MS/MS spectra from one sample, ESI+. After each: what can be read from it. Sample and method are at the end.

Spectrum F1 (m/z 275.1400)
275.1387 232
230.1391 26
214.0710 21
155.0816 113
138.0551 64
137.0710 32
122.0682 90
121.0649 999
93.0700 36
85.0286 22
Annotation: Candidate ion formulas, none certain: C15H19N2O3+, score 0.38. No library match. RT = 0.5 min

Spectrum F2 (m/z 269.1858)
269.1858 999 C14H25N2O3+ (precursor)
252.1231 53
251.1400 48
250.1435 32
222.1135 67
211.1444 67 C11H19N2O2+ loss of C3H6O
209.1652 78 C12H21N2O+ loss of C2H4O2
199.1076 68 C9H15N2O3+ loss of C5H10
181.0977 28 C9H13N2O2+ loss of C5H12O
179.1543 125 C11H19N2+ loss of C3H6O3
177.0069 32
175.0969 29
150.0915 30 C9H12NO+
148.0755 41
123.0915 34 C7H11N2+
121.0650 196 C8H9O+
116.0705 49 C5H10NO2+
112.0869 61
84.0445 18 C4H6NO+
73.0287 41 C3H5O2+
70.0655 82 C4H8N+
59.0496 69 C3H7O+
Annotation: Best ion formula, uncertain: C14H25N2O3+. Estimated probability 0.57. RT = 0.7 min

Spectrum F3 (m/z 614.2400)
614.2429 655 C26H41NNaO14+ (precursor)
456.7868 57
400.0669 55
334.8460 57
305.0841 999 C10H18NaO9+
288.1219 103
270.1102 109 C14H17NNaO3+
245.0625 81 C8H14NaO7+
203.0545 183 C8H11O6+
187.0912 63
186.0884 71 C10H13NNaO+
139.9420 49
87.9936 44
Annotation: C26H41NNaO14+; most likely C26H41NO14 as [M+Na]+. No structure assigned. Likely class: Organooxygen compounds. Another ion of the same compound would help confirm this. Estimated probability 0.89. RT = 0.7 min

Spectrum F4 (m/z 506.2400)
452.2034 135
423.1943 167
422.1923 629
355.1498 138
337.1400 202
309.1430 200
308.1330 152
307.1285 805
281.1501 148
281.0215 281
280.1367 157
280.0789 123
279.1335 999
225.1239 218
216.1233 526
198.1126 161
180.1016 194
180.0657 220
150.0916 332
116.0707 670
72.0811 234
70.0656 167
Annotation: By mass alone: 116.0707 C5H10NO2+, 72.0811 C4H10N+, 70.0656 C4H8N+. No formula scored well. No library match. RT = 0.6 min

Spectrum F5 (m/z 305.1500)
305.1525 420 C16H21N2O4+ (precursor)
288.1436 24
270.1335 34
185.0921 186 C8H13N2O3+
180.1132 45
173.1285 43 C8H17N2O2+
167.0818 20
137.0709 27
122.0681 90
121.0649 999 C8H9O+
93.0699 40
Annotation: Best ion formula, uncertain: C16H21N2O4+. Estimated probability 0.57. RT = 0.5 min

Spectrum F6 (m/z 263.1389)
263.1387 796 C14H19N2O3+ (precursor)
246.1315 105
245.1283 577 C14H17N2O2+ loss of H2O
218.1390 42
218.1025 74
216.1243 92
200.1281 40
191.0395 25
146.0272 244
143.0816 277 C6H11N2O2+
142.0862 71 C7H12NO2+
125.0711 469 C6H9N2O+
122.0684 113
121.0649 999 C8H9O+
116.0705 49 C5H10NO2+
95.0602 25
93.0697 48 C7H9+
87.0441 129 C4H7O2+
86.0965 22
84.0445 22
72.0811 113 C4H10N+
70.0655 75 C4H8N+
Annotation: C14H19N2O3+; most likely C14H18N2O3 as [M+H]+. No structure assigned. Estimated probability 0.83. RT = 0.7 min

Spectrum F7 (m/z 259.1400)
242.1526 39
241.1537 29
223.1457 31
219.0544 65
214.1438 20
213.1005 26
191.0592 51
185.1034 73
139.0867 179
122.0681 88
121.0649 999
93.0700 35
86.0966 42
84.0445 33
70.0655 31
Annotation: Candidate ion formulas, none certain: C10H19N4O4+, score 0.15. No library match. RT = 0.7 min

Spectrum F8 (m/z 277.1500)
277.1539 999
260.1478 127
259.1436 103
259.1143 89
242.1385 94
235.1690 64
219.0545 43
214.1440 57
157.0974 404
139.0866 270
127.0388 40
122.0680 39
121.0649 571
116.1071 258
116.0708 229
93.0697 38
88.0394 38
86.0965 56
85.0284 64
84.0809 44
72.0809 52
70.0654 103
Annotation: Candidate ion formulas, none certain: C10H21N4O5+, score 0.77. The first would be C10H20N4O5 as [M+H]+. Assuming C10H21N4O5+: main product ions: 157.0974 C7H13N2O2+, 139.0866 C7H11N2O+, 127.0388 C6H7O3+, 121.0649 C8H9O+, 116.1071 C6H14NO+, 116.0708 C5H10NO2+, 93.0697 C7H9+, 88.0394 C3H6NO2+, 86.0965 C5H12N+, 85.0284 C4H5O2+, 84.0809 C5H10N+, 72.0809 C4H10N+, 70.0654 C4H8N+. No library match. RT = 0.7 min

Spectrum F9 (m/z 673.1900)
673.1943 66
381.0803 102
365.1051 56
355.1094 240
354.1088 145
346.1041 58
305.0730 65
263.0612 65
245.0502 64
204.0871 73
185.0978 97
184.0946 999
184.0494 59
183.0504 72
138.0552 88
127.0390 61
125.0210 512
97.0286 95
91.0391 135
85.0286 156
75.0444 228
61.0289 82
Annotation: By mass alone: 91.0391 C3H7O3+, 85.0286 C4H5O2+, 75.0444 C3H7O2+, 61.0289 C2H5O2+. No formula scored well. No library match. RT = 0.3 min

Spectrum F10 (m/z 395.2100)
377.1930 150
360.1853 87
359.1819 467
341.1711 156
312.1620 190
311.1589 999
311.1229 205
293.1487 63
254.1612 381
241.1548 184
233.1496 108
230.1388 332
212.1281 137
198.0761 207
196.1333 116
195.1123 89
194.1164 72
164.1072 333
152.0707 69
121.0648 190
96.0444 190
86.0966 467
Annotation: By mass alone: 86.0966 C5H12N+. No formula scored well. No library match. RT = 0.4 min

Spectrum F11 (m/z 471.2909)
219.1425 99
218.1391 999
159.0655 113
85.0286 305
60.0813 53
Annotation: By mass alone: 85.0286 C4H5O2+, 60.0813 C3H10N+. No formula scored well. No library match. RT = 0.5 min

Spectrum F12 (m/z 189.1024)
189.1022 363 C11H13N2O+ (precursor)
170.1178 71
165.9819 23
164.9845 35
153.0909 37
144.1211 24
143.1181 270
142.1229 69
142.0860 73
133.1053 32
132.1020 421
125.0960 57
122.0682 99
121.0649 999 C8H9O+ loss of C3H4N2
109.1014 45
97.1014 26
93.0701 52 C7H9+ loss of C4H4N2O
87.0997 30
86.0966 592
84.0447 46 C4H6NO+
81.0701 23
69.0451 544 C3H5N2+
Annotation: C11H13N2O+; most likely C11H12N2O as [M+H]+. No structure assigned. Estimated probability 0.87. RT = 0.7 min.
Candidates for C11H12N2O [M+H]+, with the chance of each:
- 4-(2-imidazol-1-ylethyl)phenol, Oc1ccc(CCn2ccnc2)cc1, p=23%
- CC(c1ccc(O)cc1)n1ccnc1 (in silico), p=5%
- 1-[methoxy(phenyl)methyl]imidazole, COC(c1ccccc1)n1ccnc1, p=5%
- not listed, p=67%

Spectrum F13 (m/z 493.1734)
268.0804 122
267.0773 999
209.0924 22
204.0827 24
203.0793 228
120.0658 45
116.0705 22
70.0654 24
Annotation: Candidate ion formulas, none certain: C23H30N2O8P+, score 0.08. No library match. RT = 0.6 min

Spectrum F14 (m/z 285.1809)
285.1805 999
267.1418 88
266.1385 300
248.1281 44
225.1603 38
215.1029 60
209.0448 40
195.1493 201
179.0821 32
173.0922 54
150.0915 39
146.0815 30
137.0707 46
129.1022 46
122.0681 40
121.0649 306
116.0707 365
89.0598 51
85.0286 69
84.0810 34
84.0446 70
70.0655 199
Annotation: Neutral losses: C2H4O2 to 225.1603. By mass alone: 146.0815 C6H12NO3+, 116.0707 C5H10NO2+, 89.0598 C4H9O2+, 85.0286 C4H5O2+, 84.0810 C5H10N+, 84.0446 C4H6NO+, 70.0655 C4H8N+. Candidate ion formulas, none certain: C14H25N2O4+, score 0.18. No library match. RT = 0.5 min

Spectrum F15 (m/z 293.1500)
293.1495 855 C15H21N2O4+ (precursor)
289.0703 204
276.1434 987
275.1383 901 C15H19N2O3+ loss of H2O
258.1336 384
248.1494 190
247.1079 431 C13H15N2O3+ loss of C2H6O
245.1288 215 C14H17N2O2+ loss of CH4O2
230.1387 422
201.1028 197 C12H13N2O+ loss of C3H8O3
173.0920 214 C7H13N2O3+
155.0818 556 C7H11N2O2+
146.0273 391
136.0760 296 C8H10NO+
132.1016 181 C6H14NO2+
130.0864 370 C6H12NO2+
130.0650 176 C9H8N+
121.0649 999 C8H9O+
107.0493 99 C7H7O+
88.0394 215 C3H6NO2+
86.0965 216 C5H12N+
70.0655 243 C4H8N+
Annotation: Best ion formula, uncertain: C15H21N2O4+. Estimated probability 0.59. RT = 0.6 min

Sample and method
Sample origin: Homo sapiens
Acquired on: Q Exactive
Study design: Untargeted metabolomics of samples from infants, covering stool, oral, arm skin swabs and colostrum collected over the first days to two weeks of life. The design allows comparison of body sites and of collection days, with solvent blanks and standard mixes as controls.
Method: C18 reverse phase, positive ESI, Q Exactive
Extract: ethanol-water (9:1)
Time: day 9
Material: feces
